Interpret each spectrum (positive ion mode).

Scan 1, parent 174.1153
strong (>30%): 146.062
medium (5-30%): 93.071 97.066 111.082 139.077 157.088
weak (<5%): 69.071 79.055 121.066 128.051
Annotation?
Neutral losses: NH3 to 157.088, H2O + NH3 to 139.077. No formula scored well. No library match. Observed at 3.9 min.

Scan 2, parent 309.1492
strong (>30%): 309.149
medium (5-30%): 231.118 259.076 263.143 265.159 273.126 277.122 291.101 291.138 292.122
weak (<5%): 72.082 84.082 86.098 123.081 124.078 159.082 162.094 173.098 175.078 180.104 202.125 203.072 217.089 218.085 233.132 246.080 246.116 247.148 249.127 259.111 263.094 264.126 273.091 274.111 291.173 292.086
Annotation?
Neutral losses: NH3 to 292.122, H2O to 291.138, CH4O to 277.122, CH2O2 to 263.143. No formula scored well. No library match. Observed at 3.9 min.

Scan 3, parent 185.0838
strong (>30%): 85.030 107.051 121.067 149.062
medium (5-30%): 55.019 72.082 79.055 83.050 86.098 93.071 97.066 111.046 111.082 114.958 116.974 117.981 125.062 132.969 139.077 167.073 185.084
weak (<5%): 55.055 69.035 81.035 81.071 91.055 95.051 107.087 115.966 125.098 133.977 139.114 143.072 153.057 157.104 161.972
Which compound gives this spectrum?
Neutral losses: H2O to 167.073, 2 H2O to 149.062, CH2O2 to 139.077, C2H4O2 to 125.062. No formula scored well. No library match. Observed at 3.8 min.

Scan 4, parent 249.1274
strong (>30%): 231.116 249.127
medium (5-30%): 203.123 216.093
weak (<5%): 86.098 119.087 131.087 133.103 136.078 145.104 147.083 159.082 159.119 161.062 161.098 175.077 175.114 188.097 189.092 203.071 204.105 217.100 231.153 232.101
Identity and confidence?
Neutral losses: H2O to 231.116. Tentative formulas, best first: C18H17O+, score 0.95. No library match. Observed at 3.8 min.

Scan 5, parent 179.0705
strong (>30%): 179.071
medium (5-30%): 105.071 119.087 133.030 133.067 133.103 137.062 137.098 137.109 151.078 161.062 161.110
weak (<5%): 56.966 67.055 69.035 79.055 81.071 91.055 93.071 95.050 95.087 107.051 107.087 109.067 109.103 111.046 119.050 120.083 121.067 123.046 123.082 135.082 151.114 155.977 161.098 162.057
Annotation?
Neutral losses: C2H2O3 to 105.071, C3H2O3 to 93.071. Tentative composition C10H11O3+. Another ion of the same compound would help confirm this. Observed at 3.9 min.

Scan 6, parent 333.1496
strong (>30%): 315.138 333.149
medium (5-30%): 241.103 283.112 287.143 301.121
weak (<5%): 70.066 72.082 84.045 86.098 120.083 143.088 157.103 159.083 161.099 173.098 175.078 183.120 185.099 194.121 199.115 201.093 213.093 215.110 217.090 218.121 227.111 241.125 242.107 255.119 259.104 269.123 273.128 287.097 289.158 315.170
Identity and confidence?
Neutral losses: H2O to 315.138. Tentative formulas, best first: C10H25N2O10+, score 0.31. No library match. Observed at 3.9 min.

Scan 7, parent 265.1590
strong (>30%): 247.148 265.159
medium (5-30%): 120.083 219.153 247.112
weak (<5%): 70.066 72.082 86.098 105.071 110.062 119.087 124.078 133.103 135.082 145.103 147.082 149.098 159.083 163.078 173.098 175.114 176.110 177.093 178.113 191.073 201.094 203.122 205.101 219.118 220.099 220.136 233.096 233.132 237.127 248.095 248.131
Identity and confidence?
Neutral losses: H2O to 247.148. Tentative formulas, best first: C19H21O+, score 0.68. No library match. Observed at 3.9 min.

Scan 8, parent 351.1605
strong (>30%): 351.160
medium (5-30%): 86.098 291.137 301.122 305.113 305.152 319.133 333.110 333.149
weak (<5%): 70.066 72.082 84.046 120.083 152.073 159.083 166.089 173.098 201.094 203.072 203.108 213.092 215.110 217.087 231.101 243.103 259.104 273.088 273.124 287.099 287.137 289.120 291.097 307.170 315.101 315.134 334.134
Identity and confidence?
Neutral losses: NH3 to 334.134, H2O to 333.149, CH4O to 319.133, CO2 to 307.170. No formula scored well. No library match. Observed at 3.8 min.

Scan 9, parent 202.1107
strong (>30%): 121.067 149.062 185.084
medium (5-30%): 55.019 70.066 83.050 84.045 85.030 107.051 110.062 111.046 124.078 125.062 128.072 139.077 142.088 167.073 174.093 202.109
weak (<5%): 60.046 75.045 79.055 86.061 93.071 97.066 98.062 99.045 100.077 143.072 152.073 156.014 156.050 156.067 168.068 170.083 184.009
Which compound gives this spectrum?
Neutral losses: NH3 to 185.084, H2O + NH3 to 167.073, C2H4O2 to 142.088. No formula scored well. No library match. Observed at 3.8 min.

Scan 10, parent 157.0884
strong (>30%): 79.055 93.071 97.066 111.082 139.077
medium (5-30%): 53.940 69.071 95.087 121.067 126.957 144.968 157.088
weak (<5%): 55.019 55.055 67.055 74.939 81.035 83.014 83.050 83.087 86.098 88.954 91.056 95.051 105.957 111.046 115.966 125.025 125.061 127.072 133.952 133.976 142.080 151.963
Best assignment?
Neutral losses: H2O to 139.077, CH2O2 to 111.082, C2H4O2 to 97.066, CH2O2 + H2O to 93.071. No formula scored well. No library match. Observed at 3.8 min.

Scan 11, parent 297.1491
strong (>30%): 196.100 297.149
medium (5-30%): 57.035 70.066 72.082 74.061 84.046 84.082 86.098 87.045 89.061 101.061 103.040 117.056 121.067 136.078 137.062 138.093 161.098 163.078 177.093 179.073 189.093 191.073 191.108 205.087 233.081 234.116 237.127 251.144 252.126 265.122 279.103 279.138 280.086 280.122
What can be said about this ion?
Neutral losses: NH3 to 280.122, H2O to 279.138, CH4O to 265.122, CH2O2 to 251.144. No formula scored well. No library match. Observed at 3.8 min.

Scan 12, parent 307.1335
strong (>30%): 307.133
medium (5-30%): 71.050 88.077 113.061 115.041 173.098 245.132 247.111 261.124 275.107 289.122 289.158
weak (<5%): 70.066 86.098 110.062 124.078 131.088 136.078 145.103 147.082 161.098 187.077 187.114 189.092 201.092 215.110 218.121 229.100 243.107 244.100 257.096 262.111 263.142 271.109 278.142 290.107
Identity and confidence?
Neutral losses: NH3 to 290.107, H2O to 289.122, CH4O to 275.107, CH3NO to 262.111. No formula scored well. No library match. Observed at 3.9 min.

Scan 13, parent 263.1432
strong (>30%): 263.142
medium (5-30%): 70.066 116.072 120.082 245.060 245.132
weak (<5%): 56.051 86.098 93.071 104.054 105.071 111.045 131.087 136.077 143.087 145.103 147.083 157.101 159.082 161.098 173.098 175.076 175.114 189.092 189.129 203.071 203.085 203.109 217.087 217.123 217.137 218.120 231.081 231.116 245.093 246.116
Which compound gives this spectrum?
Neutral losses: H2O to 245.132, CH4O to 231.116. No formula scored well. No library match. Observed at 3.9 min.

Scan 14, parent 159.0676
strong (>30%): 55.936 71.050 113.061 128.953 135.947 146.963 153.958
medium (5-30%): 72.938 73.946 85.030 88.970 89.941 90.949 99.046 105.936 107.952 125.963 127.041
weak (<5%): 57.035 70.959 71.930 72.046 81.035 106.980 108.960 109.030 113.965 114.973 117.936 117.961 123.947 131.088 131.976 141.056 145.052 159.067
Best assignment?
Neutral losses: CH2O2 to 113.061, C2H4O2 to 99.046. No formula scored well. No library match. Observed at 3.8 min.

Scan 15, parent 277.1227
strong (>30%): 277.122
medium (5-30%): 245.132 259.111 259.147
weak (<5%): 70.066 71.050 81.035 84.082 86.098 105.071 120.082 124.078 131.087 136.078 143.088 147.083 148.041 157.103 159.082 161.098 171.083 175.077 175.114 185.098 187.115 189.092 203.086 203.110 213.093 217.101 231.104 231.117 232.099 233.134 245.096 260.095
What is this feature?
Neutral losses: H2O to 259.111, CH4O to 245.096, CH2O2 to 231.117, C2H4O2 to 217.101. No formula scored well. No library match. Observed at 3.9 min.

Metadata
Source given for the study: environmental samples
Extract: PPL solid-phase extraction
Method: laboratory 16
Material: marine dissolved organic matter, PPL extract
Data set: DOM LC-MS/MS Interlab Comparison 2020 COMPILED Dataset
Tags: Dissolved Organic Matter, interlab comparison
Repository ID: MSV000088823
